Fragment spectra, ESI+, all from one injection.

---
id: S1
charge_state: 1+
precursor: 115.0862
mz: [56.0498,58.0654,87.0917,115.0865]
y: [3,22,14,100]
assignment: ["C3H6N+ loss of C2H5NO","C3H8N+ loss of C2H3NO","C4H11N2+ loss of CO","C5H11N2O+ (precursor)"]
-> Likely formula C5H10N2O ([M+H]+, ion C5H11N2O+). Observed at 484 s.
Possible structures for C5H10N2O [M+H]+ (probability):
- 0.34 1,3-Dimethyl-2-imidazolidinone, CN1CCN(C)C1=O
- 0.07 1-methylpiperazin-2-one, CN1CCNCC1=O
- 0.59 none of these

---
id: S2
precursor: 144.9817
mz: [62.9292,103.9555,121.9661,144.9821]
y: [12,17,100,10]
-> Likely inorganic or metal-containing ion. Observed at 485 s.

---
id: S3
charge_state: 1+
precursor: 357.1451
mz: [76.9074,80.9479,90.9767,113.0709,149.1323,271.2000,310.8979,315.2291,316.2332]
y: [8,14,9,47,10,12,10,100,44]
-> By mass alone: 149.1323 C11H17+, 113.0709 C5H9N2O+. Formula: undetermined. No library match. Observed at 487 s.

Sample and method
Species: Mandrillus sphinx
Mass spectrometer: Q Exactive
Run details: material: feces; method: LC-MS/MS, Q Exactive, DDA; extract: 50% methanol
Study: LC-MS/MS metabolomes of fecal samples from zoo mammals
Keywords: Feces
Repository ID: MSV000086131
